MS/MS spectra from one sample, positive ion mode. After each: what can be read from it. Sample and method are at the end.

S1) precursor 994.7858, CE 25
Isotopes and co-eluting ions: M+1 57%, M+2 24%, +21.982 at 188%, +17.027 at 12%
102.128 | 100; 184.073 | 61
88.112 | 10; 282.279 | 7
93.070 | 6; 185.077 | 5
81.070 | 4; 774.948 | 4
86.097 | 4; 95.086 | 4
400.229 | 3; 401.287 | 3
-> Low-mass fragments fit 102.128 C6H16N+, 93.070 C7H9+, 88.112 C5H14N+. No confident formula. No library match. It comes off at 14.9 min.

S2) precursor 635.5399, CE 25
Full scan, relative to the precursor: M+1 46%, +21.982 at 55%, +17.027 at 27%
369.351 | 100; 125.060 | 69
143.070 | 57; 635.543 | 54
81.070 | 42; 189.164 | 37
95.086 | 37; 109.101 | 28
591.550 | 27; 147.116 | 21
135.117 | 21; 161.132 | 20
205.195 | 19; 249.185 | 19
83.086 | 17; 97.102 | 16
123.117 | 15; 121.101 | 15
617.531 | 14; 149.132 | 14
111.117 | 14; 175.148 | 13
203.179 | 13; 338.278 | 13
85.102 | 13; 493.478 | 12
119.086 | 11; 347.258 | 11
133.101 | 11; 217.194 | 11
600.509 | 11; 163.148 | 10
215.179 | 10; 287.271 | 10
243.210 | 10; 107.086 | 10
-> Losses from the precursor: H2O to 617.531. Ranked ion formulas (unconfirmed): C43H71O3+ (score 0.90, explains 96%). The first would be C43H70O3 as [M+H]+. Assuming C43H71O3+: peaks explained: 617.531 C43H69O2+, 591.550 C42H71O+, 493.478 C36H61+, 369.351 C27H45+, 347.258 C22H35O3+, 249.185 C16H25O2+, 243.210 C18H27+, 215.179 C16H23+, 205.195 C15H25+, 203.179 C15H23+, 189.164 C14H21+, 175.148 C13H19+, 163.148 C12H19+, 149.132 C11H17+, 147.116 C11H15+, 143.070 C7H11O3+, 135.117 C10H15+, 133.101 C10H13+, 125.060 C7H9O2+, 123.117 C9H15+, 121.101 C9H13+, 119.086 C9H11+, 111.117 C8H15+, 109.101 C8H13+, 107.086 C8H11+, 97.102 C7H13+, 95.086 C7H11+, 85.102 C6H13+, 83.086 C6H11+, 81.070 C6H9+. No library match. It comes off at 14.9 min.

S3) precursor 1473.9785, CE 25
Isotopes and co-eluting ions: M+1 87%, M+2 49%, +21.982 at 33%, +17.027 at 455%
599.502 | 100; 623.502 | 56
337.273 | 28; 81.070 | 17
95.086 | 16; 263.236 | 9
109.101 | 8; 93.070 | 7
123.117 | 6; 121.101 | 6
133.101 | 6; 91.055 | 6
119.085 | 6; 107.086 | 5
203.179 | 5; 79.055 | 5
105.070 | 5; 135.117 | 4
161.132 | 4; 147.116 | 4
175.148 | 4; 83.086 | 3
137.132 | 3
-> Ion formula C83H143O17P2+; adduct and structure open. Some main peaks are unassigned, so the spectrum may be mixed. It comes off at 14.9 min.

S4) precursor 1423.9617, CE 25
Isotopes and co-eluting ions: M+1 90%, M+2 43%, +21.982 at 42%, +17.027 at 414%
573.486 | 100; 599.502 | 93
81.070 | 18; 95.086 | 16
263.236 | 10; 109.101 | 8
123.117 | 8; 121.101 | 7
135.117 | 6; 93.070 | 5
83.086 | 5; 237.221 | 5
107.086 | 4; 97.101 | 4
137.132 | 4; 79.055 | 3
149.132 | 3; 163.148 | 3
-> Ion formula C79H141O17P2+; adduct and structure open. Some main peaks are unassigned, so the spectrum may be mixed. It comes off at 15.0 min.

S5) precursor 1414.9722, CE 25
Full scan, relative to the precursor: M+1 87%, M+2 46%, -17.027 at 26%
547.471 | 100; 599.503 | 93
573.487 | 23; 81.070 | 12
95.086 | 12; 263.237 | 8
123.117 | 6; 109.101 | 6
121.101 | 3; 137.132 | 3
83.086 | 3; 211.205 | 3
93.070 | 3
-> Best ion formula, uncertain: C77H142NO17P2+. Some main peaks are unassigned, so the spectrum may be mixed. It comes off at 15.0 min.

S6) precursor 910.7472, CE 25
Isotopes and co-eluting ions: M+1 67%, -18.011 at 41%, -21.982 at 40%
599.502 | 100 C39H67O4+; 81.070 | 8 C6H9+
95.086 | 8 C7H11+; 263.236 | 6 C18H31O+
109.101 | 5 C8H13+; 123.117 | 4
613.482 | 3
-> Best ion formula, uncertain: C57H100NO7+. It comes off at 15.0 min.

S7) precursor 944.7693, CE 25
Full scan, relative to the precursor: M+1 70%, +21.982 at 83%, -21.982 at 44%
88.112 | 100; 599.501 | 66
95.086 | 35 C7H11+; 81.070 | 34 C6H9+
184.073 | 30 C9H12O4+•; 102.128 | 29
647.500 | 24; 93.070 | 21 C7H9+
91.054 | 20 C7H7+; 109.101 | 19 C8H13+
642.512 | 18 C40H68NO5+; 121.101 | 18 C9H13+
133.101 | 17 C10H13+; 601.514 | 15
119.085 | 15 C9H11+; 337.273 | 15
79.054 | 13 C6H7+; 301.249 | 13
301.212 | 13; 107.086 | 13 C8H11+
123.116 | 12 C9H15+; 135.117 | 12 C10H15+
131.086 | 11 C10H11+; 263.237 | 11 C18H31O+
105.070 | 11 C8H9+; 623.500 | 11
145.100 | 10; 83.086 | 9 C6H11+
291.299 | 9; 625.503 | 8
175.147 | 8; 641.512 | 8 C41H69O5+
161.132 | 8 C12H17+; 157.100 | 8
173.132 | 8 C13H17+; 137.132 | 7 C10H17+
-> Best ion formula, uncertain: C61H102NO6+. Class: Glycerolipids. Estimated probability 0.86. It comes off at 15.0 min.

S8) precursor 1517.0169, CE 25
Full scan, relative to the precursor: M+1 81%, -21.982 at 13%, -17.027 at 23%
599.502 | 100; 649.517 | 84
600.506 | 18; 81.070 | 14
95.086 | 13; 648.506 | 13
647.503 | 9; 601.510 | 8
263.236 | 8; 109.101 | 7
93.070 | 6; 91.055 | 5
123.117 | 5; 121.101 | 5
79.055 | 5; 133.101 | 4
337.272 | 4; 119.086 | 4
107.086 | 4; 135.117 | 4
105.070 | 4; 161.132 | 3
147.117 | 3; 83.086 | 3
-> Best ion formula, uncertain: C85H148NO17P2+. Some main peaks are unassigned, so the spectrum may be mixed. It comes off at 15.0 min.

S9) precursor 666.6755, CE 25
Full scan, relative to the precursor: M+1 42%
648.664 | 100 C43H86NO2+; 284.294 | 20 C18H38NO+
382.404 | 11 C25H52NO+; 266.284 | 10 C18H36N+
666.677 | 6 C43H88NO3+ (precursor); 630.655 | 5 C43H84NO+
302.305 | 5 C18H40NO2+
-> Tentatively the lipid Cer 43:0;O2 (C43H87NO3, [M+H]+). Estimated probability 0.53. It comes off at 15.0 min.

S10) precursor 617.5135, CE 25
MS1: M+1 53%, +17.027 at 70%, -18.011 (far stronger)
617.513 | 100 C39H69O5+ (precursor); 599.502 | 20 C39H67O4+
95.086 | 9 C7H11+; 525.467 | 9 C36H61O2+
339.288 | 8; 81.070 | 7 C6H9+
109.101 | 6 C8H13+; 261.221 | 6 C18H29O+
543.477 | 6 C36H63O3+; 83.086 | 5 C6H11+
335.257 | 4 C21H35O3+; 135.117 | 4 C10H15+
121.101 | 4 C9H13+; 123.116 | 4 C9H15+
137.132 | 3 C10H17+; 97.101 | 3 C7H13+
337.273 | 3 C21H37O3+; 163.148 | 3 C12H19+
149.132 | 3 C11H17+; 287.237 | 3 C20H31O+
275.237 | 3 C19H31O+; 289.252 | 2
313.273 | 2 C19H37O3+; 325.274 | 2 C20H37O3+
93.070 | 2 C7H9+; 303.268 | 2 C21H35O+
301.239 | 2; 151.148 | 2 C11H19+
119.086 | 2 C9H11+; 175.149 | 2 C13H19+
107.086 | 2 C8H11+; 133.101 | 2 C10H13+
187.148 | 2 C14H19+; 243.211 | 2 C18H27+
363.288 | 2 C23H39O3+; 173.132 | 2 C13H17+
-> Best ion formula, uncertain: C39H69O5+. Estimated probability 0.70. It comes off at 15.0 min.

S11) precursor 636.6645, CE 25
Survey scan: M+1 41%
268.299 | 100 C18H38N+; 618.654 | 64 C42H84NO+
368.388 | 31 C24H50NO+; 636.664 | 22 C42H86NO2+ (precursor)
286.310 | 19 C18H40NO+; 339.288 | 7
337.273 | 6; 264.268 | 6 C18H34N+
296.330 | 6; 601.518 | 5
97.101 | 4; 83.086 | 3
-> Tentatively N-[(2S,3R)-3-hydroxyoctadecan-2-yl]tetracosanamide, CCCCCCCCCCCCCCCCCCCCCCCC(=O)NC(C)C(O)CCCCCCCCCCCCCCC or a related isomer (C42H85NO2, [M+H]+). Estimated probability 0.52. It comes off at 15.1 min.
Candidates for C42H85NO2 [M+H]+, with the chance of each: 0.52 N-[(2S,3R)-3-hydroxyoctadecan-2-yl]tetracosanamide, CCCCCCCCCCCCCCCCCCCCCCCC(=O)NC(C)C(O)CCCCCCCCCCCCCCC; 0.05 N-(1-hydroxyoctadecan-2-yl)tetracosanamide, CCCCCCCCCCCCCCCCCCCCCCCC(=O)NC(CO)CCCCCCCCCCCCCCCC; 0.43 other

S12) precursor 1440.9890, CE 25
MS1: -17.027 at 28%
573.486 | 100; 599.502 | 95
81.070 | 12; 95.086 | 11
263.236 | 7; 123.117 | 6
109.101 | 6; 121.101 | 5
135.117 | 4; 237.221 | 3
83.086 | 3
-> Best ion formula, uncertain: C79H144NO17P2+. Some main peaks are unassigned, so the spectrum may be mixed. It comes off at 15.1 min.

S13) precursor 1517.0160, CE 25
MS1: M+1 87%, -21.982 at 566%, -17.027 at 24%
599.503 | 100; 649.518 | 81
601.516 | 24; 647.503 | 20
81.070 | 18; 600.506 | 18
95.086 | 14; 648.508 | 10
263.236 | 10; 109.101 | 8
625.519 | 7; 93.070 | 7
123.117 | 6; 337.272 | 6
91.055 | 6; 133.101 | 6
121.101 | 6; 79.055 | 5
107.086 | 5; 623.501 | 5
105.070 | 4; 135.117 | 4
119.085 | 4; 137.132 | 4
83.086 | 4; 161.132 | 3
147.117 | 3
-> Best ion formula, uncertain: C85H148NO17P2+. Some main peaks are unassigned, so the spectrum may be mixed. It comes off at 15.1 min.

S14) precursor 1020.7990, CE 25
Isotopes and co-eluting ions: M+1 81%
282.279 | 100 C18H36NO+; 184.073 | 23 C9H12O4+•
310.310 | 21 C20H40NO+; 641.584 | 14
1020.785 | 13; 102.128 | 12
311.313 | 12; 301.216 | 7 C20H29O2+
369.349 | 5; 85.102 | 5 C6H13+
121.101 | 5 C9H13+; 283.281 | 5
88.113 | 5; 640.233 | 5
81.070 | 4 C6H9+; 149.131 | 4
95.086 | 4 C7H11+; 145.100 | 4
-> Best ion formula, uncertain: C67H106NO6+. This scan alone may not settle the call. Estimated probability 0.85. It comes off at 15.1 min.

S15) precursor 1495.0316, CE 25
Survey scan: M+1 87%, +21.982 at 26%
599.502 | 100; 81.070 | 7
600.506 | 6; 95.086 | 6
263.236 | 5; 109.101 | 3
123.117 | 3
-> Low-mass fragments fit 95.086 C7H11+, 81.070 C6H9+. No confident formula. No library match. It comes off at 15.1 min.

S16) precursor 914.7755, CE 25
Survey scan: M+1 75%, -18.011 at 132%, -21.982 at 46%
599.502 | 100 C39H67O4+; 601.518 | 92 C39H69O4+
337.272 | 36; 95.086 | 22 C7H11+
81.070 | 20 C6H9+; 339.288 | 18
184.073 | 16 C9H12O4+•; 379.283 | 14
109.101 | 13 C8H13+; 263.235 | 12
267.209 | 11; 121.101 | 10 C9H13+
623.503 | 10; 83.086 | 10 C6H11+
123.117 | 10 C9H15+; 93.070 | 9 C7H9+
617.512 | 9; 257.189 | 9
107.086 | 8 C8H11+; 175.147 | 8 C13H19+
313.273 | 7 C19H37O3+; 597.487 | 7 C39H65O4+
615.497 | 7 C39H67O5+; 133.101 | 7 C10H13+
135.116 | 7 C10H15+; 91.054 | 7 C7H7+
149.132 | 7; 79.055 | 6 C6H7+
97.101 | 6 C7H13+; 131.086 | 6 C10H11+
569.455 | 6; 577.512 | 6
119.085 | 6 C9H11+; 161.132 | 6 C12H17+
215.178 | 6; 145.100 | 5
-> Ion C57H104NO7+, likely [M+NH4]+ of C57H100O7; structure open. Class: Glycerolipids. Estimated probability 0.93. It comes off at 15.2 min.

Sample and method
Species: Mus musculus
Acquired on: Thermo Q Exactive Plus Orbitrap
Time: 3 h NAC
Material: liver
Method: positive mode, reversed phase C18
Treatment: 24 h fasting then N-acetylcysteine
Genotype: wild type
Sample: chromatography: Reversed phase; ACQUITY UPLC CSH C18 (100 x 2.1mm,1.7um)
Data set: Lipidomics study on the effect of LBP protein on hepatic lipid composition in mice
